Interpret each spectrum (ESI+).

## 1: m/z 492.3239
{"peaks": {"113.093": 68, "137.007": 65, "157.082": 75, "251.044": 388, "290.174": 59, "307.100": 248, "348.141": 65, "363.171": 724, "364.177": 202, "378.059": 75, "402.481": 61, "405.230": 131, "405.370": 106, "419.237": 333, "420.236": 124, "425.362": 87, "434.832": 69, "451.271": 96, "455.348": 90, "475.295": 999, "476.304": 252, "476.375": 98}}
Tentative composition C28H47NO4P+. Confidence 0.57. Retention time: 7.6 min.
Chance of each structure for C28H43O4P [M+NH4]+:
- bis(4-octylphenyl) hydrogen phosphate, CCCCCCCCc1ccc(OP(=O)(O)Oc2ccc(CCCCCCCC)cc2)cc1: 0.29
- not listed: 0.71
Assigned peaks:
- 363.171 C20H28O4P+ loss of C8H19N
- 419.237 C24H36O4P+ loss of C4H11N
- 475.295 C28H44O4P+ loss of NH3
- 476.304 C28H45O4P+•

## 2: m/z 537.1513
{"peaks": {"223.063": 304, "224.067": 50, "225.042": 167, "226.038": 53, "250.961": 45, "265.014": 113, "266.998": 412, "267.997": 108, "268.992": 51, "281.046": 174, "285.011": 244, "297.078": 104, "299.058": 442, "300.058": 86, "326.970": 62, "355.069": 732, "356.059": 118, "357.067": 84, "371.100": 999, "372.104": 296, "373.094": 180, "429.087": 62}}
Reads as siloxane background ion. Confidence 0.95. Retention time: 7.5 min.

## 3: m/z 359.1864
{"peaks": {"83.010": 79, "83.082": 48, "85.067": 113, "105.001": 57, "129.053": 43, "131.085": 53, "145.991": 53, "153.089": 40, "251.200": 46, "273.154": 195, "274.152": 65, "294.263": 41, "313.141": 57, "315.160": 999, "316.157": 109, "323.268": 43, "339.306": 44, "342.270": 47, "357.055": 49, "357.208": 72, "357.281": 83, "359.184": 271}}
Tentative composition C21H27O5+. Confidence 0.54. Retention time: 7.5 min.
Assigned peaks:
- 131.085 C10H11+
- 315.160 C19H23O4+ loss of C2H4O
- 359.184 C21H27O5+ (precursor)

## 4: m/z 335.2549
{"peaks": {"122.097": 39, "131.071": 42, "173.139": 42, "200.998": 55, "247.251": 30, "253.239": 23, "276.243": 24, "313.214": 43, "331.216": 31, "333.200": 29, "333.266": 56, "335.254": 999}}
Tentative composition C19H36NaO3+. This ion alone may not settle the call. Retention time: 7.6 min.

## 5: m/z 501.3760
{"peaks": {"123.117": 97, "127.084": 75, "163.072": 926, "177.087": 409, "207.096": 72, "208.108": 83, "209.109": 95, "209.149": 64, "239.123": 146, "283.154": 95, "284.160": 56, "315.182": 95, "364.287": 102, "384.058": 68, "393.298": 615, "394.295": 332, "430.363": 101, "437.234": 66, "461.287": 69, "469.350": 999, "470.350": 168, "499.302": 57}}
Tentative composition C24H49N6O5+. Confidence 0.51. Retention time: 7.4 min.
Assigned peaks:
- 123.117 C9H15+
- 177.087 C6H13N2O4+
- 208.108 C10H14N3O2+
- 209.149 C8H21N2O4+
- 239.123 C9H15N6O2+
- 283.154 C15H23O5+
- 284.160 C13H22N3O4+
- 393.298 C22H39N3O3+•
- 430.363 C23H48N3O4+ loss of CHN3O
- 469.350 C23H45N6O4+ loss of CH4O

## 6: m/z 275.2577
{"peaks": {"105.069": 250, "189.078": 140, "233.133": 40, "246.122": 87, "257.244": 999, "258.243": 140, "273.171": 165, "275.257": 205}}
Tentative composition C16H35O3+. Possibly formed in the source. Retention time: 7.5 min.

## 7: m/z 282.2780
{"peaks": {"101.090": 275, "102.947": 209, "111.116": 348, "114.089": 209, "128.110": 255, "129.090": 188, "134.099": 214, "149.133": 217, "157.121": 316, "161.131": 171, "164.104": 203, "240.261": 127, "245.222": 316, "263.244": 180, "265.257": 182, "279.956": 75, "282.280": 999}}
Tentative composition C18H36NO+. This scan alone may not settle the call. Some main peaks are unassigned, so the spectrum may be mixed. Retention time: 7.5 min.

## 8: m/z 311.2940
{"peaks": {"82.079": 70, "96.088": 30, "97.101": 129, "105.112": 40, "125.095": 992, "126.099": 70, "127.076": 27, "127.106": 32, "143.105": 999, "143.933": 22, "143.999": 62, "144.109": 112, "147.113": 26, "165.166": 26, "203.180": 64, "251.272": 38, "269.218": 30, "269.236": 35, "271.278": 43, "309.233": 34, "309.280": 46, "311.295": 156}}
Likely formula C20H38O2 ([M+H]+, ion C20H39O2+). This scan alone may not settle the call. Confidence 0.75. Retention time: 7.6 min.
Assigned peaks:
- 97.101 C7H13+
- 125.095 C8H13O+ loss of C12H26O
- 311.295 C20H39O2+ (precursor)

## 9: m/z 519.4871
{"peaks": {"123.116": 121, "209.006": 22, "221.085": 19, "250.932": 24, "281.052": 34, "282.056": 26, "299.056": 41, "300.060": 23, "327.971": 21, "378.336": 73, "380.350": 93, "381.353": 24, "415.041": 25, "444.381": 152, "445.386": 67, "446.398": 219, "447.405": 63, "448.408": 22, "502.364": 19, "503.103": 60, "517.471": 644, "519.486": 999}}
Tentative composition C33H63N2O2+. This scan alone may not settle the call. Retention time: 7.5 min.

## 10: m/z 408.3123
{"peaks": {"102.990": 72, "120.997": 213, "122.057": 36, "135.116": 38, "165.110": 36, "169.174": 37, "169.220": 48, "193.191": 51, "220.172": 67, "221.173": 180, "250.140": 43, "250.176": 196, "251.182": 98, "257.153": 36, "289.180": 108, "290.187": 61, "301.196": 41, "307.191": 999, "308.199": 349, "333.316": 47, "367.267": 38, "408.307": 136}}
Tentative composition C24H42NO4+. This scan alone may not settle the call. Confidence 0.83. Retention time: 7.5 min.
Assigned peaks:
- 307.191 C18H27O4+ loss of C6H15N
- 308.199 C18H28O4+•
- 333.316 C23H41O+ loss of CHNO3
- 408.307 C24H42NO4+ (precursor)

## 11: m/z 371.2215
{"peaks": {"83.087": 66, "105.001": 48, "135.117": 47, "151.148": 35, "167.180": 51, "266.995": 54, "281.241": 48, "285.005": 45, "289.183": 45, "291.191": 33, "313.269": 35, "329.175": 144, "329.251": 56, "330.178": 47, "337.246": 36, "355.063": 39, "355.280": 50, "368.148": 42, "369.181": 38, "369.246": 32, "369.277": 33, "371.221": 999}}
Tentative composition C23H31O4+. This scan alone may not settle the call. Retention time: 7.5 min.

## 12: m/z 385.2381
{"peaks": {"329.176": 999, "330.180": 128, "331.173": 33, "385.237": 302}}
Tentative composition C24H33O4+. This scan alone may not settle the call. Confidence 0.79. Retention time: 7.5 min.
Assigned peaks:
- 329.176 C20H25O4+ loss of C4H8
- 385.237 C24H33O4+ (precursor)

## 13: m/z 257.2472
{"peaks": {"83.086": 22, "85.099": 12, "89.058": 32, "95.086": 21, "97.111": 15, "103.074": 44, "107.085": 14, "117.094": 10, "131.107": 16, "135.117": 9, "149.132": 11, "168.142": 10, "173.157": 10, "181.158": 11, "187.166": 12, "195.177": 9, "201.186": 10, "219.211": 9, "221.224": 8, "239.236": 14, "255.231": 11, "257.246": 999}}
Ion formula C16H33O2+; adduct and structure open. Retention time: 7.6 min.

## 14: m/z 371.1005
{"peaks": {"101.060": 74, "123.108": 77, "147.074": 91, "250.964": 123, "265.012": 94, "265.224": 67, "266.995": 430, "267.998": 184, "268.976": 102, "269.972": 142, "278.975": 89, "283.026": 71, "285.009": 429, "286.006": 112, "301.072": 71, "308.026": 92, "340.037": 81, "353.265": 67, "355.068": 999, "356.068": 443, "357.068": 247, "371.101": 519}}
Reads as siloxane background ion. This scan alone may not settle the call. Confidence 0.93. Retention time: 7.5 min.

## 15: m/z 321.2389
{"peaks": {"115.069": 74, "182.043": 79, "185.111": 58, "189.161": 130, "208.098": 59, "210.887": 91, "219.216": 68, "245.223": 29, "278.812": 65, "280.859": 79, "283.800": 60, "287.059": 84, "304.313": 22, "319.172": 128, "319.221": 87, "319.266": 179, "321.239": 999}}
Tentative composition C18H34NaO3+. This ion alone may not settle the call. Retention time: 7.4 min.

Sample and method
Source: Homo sapiens
Mass spectrometer: maXis
Run details: material: saliva; clinical group: healthy, caries free; extract: methanol-water (4:1); method: C18 reverse phase, ESI positive, maXis; dentition stage: Mixed
Data set: Children Saliva
Keywords: Saliva Childhood Caries Health
Accession: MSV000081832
